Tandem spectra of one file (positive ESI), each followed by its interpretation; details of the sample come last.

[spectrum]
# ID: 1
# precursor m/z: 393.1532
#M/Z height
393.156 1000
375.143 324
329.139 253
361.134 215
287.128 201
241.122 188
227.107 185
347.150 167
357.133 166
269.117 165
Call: Likely formula C20H24O8 ([M+H]+, ion C20H25O8+). (p = 0.90). Retention time: 5.2 min.
Peaks: 227.107 C15H15O2+; 241.122 C16H17O2+; 269.117 C17H17O3+; 287.128 C17H19O4+; 329.139 C19H21O5+ (CH2O2 + H2O lost); 347.150 C19H23O6+ (CH2O2 lost); 357.133 C20H21O6+ (2 H2O lost); 375.143 C20H23O7+ (H2O lost); 393.156 C20H25O8+ precursor

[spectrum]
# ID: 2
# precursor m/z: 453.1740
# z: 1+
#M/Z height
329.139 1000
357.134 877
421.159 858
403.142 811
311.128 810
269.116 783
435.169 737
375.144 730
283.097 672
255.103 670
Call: Best ion formula, uncertain: C22H29O10+. A better scan would help confirm this. (p = 0.79). Retention time: 5.2 min.
Peaks: 311.128 C19H19O4+; 329.139 C19H21O5+; 357.134 C20H21O6+ (C2H8O4 lost); 375.144 C20H23O7+ (C2H6O3 lost)

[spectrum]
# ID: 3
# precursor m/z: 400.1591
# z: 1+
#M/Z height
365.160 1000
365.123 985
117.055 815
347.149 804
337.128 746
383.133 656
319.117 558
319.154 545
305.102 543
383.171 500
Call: Ion formula C18H26NO9+; adduct and structure open. (p = 0.97). Retention time: 5.1 min.
Peaks: 117.055 C5H9O3+; 305.102 C16H17O6+ (C2H9NO3 lost); 319.117 C17H19O6+ (CH7NO3 lost); 337.128 C17H21O7+ (CH5NO2 lost); 365.123 C18H21O8+ (H2O + NH3 lost); 383.133 C18H23O9+ (NH3 lost)

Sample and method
Source given for the study: environmental samples
Acquired on: Q Exactive
This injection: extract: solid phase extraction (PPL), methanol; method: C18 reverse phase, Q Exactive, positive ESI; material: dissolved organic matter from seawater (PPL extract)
Project: Lab ETNP 2017 and 2018
